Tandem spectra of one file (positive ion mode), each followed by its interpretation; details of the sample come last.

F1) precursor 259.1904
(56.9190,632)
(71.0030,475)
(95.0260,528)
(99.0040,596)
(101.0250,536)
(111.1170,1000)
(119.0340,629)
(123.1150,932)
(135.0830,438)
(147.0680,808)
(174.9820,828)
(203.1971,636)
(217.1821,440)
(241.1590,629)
Tentative composition C14H27O4+. Much of the strong signal is not assigned to this ion. Retention 51.9 min.

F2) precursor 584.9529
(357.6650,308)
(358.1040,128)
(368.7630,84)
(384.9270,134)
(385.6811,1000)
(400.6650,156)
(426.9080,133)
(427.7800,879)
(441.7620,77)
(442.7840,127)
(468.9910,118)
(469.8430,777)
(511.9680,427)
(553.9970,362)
Reads as inorganic or metal-containing ion. Retention 51.9 min.

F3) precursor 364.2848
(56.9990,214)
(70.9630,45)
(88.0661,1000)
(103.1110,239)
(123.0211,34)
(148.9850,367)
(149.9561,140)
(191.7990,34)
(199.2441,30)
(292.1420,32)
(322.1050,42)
Tentative composition C22H38NO3+. Much of the strong signal is not assigned to this ion. Retention 51.9 min.

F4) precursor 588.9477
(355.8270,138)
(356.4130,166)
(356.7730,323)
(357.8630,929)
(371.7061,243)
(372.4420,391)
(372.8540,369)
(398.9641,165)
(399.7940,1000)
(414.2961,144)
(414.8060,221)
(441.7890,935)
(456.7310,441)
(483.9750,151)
Reads as inorganic or metal-containing ion. Retention 51.9 min.

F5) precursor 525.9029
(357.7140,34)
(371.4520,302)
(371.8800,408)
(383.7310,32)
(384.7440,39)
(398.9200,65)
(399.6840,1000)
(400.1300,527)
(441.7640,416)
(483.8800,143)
Reads as inorganic or metal-containing ion. Retention 51.9 min.

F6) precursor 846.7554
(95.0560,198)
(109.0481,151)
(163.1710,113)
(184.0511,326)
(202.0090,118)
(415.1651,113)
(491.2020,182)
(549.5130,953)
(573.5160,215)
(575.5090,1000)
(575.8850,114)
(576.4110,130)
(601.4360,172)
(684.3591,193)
Tentative composition C53H100NO6+. Retention 51.9 min.

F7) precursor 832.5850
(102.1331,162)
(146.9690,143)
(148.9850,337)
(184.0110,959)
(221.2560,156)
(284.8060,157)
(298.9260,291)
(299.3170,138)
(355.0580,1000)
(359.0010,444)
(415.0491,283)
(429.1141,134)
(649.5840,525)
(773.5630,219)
Tentative composition C48H83NO8P+. Retention 51.9 min.

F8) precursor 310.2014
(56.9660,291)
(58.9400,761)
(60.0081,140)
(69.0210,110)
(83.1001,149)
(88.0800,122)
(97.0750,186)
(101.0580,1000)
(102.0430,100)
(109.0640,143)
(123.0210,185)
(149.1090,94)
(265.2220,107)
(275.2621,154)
Tentative composition C17H28NO4+. Much of the strong signal is not assigned to this ion. Retention 51.9 min.

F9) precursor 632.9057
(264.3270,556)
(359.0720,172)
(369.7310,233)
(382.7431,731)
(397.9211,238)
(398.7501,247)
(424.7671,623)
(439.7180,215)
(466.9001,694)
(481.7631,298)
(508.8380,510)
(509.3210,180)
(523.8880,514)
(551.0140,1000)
Reads as inorganic or metal-containing ion. Retention 51.9 min.

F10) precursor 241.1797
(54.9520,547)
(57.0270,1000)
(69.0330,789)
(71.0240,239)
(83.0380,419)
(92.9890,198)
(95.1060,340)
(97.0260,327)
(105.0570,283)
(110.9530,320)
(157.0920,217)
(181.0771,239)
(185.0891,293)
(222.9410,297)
Tentative composition C14H25O3+. Much of the strong signal is not assigned to this ion. Retention 51.9 min.

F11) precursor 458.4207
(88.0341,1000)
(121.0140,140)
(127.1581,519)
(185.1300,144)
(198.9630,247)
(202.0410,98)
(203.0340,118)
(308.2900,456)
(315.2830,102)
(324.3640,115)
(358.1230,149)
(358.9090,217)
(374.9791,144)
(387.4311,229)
Tentative composition C27H56NO4+. A better scan would help confirm this. Much of the strong signal is not assigned to this ion. Retention 51.9 min.

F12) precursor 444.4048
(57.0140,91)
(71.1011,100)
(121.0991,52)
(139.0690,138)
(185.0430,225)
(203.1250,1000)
Composition C26H54NO4+; not identified further. A better scan would help confirm this. Much of the strong signal is not assigned to this ion. Retention 51.9 min.

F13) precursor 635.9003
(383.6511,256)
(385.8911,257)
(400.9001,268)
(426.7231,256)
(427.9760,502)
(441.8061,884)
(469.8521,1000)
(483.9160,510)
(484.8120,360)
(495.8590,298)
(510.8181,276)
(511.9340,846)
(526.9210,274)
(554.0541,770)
Reads as inorganic or metal-containing ion. Retention 51.9 min.

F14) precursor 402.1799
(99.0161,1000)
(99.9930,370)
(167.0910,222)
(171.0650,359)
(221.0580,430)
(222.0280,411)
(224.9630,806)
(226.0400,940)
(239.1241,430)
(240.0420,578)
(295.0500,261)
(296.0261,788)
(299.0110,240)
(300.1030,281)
No confident formula. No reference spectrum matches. Retention 51.9 min.

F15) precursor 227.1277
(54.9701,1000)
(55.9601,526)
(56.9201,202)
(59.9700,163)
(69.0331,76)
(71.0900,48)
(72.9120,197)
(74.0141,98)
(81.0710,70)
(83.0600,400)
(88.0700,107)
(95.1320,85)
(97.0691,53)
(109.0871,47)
Composition C12H19O4+; not identified further. A better scan would help confirm this. Much of the strong signal is not assigned to this ion. Retention 51.9 min.

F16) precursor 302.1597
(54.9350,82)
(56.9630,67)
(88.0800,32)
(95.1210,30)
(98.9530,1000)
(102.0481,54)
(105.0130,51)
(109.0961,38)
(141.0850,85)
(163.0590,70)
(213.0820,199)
Composition C14H24NO6+; not identified further. A better scan would help confirm this. Much of the strong signal is not assigned to this ion. Retention 51.9 min.

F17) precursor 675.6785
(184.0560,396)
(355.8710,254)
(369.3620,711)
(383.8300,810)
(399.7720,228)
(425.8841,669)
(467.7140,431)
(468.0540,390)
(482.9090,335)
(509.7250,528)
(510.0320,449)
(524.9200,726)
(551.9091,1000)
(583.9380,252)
Reads as inorganic or metal-containing ion. Retention 51.9 min.

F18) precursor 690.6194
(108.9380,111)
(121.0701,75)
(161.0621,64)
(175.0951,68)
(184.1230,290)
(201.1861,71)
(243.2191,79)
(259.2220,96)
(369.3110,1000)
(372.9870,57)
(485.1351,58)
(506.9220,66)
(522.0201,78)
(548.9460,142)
Tentative composition C47H80NO2+. A better scan would help confirm this. Much of the strong signal is not assigned to this ion. Retention 51.9 min.

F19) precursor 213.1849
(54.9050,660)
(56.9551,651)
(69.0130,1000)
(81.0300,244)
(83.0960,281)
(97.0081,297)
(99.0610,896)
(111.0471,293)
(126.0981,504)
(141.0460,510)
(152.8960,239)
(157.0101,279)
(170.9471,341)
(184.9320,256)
Tentative composition C13H25O2+. Much of the strong signal is not assigned to this ion. Retention 51.9 min.

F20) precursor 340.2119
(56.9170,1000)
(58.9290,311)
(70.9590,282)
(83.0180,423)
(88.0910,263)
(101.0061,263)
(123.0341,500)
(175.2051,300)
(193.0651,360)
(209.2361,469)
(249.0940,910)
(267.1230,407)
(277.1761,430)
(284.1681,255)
Tentative composition C18H30NO5+. Retention 51.9 min.

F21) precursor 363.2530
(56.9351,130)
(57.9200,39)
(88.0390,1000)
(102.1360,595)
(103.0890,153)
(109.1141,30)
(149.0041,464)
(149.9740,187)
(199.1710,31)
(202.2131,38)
Tentative composition C22H35O4+. Much of the strong signal is not assigned to this ion. Retention 51.9 min.

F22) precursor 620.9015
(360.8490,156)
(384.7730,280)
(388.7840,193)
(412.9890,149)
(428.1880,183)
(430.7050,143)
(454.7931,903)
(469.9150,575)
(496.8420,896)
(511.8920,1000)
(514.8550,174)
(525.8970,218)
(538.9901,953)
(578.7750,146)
Reads as inorganic or metal-containing ion. Retention 51.9 min.

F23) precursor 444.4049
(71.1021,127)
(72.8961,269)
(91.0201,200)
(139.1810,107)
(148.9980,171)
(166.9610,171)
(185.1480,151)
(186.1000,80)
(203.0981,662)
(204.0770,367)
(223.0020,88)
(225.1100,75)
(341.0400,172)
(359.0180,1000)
Tentative composition C26H54NO4+. Much of the strong signal is not assigned to this ion. Retention 51.9 min.

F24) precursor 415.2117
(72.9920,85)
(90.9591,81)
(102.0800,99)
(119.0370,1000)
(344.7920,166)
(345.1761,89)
Tentative composition C24H31O6+. A better scan would help confirm this. Much of the strong signal is not assigned to this ion. Retention 51.9 min.

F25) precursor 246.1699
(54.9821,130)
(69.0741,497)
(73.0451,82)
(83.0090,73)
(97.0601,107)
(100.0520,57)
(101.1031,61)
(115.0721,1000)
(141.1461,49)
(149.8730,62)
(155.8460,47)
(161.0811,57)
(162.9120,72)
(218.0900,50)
Tentative composition C12H24NO4+. Much of the strong signal is not assigned to this ion. Retention 51.9 min.

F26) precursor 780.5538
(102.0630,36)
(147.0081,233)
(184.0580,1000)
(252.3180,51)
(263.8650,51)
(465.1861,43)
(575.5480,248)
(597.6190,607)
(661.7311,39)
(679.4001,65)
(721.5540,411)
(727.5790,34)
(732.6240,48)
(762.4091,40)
Tentative composition C44H79NO8P+. Retention 51.9 min.

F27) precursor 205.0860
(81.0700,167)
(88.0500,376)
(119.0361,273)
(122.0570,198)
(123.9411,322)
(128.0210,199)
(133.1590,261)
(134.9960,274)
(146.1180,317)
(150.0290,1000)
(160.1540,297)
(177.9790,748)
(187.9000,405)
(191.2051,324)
No confident formula. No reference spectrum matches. Retention 51.9 min.

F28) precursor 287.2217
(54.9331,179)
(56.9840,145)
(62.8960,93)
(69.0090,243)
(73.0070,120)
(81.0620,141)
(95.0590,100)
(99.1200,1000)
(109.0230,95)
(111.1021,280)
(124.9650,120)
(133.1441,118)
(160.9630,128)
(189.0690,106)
Tentative composition C16H31O4+. Much of the strong signal is not assigned to this ion. Retention 51.9 min.

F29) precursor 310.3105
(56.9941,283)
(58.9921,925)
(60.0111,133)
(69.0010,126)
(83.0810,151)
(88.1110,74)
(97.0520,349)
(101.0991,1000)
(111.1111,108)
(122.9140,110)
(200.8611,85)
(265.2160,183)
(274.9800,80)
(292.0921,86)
Tentative composition C20H40NO+. Much of the strong signal is not assigned to this ion. Retention 51.9 min.

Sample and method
Sample origin: Homo sapiens
Instrument: Orbitrap Eclipse
Sample: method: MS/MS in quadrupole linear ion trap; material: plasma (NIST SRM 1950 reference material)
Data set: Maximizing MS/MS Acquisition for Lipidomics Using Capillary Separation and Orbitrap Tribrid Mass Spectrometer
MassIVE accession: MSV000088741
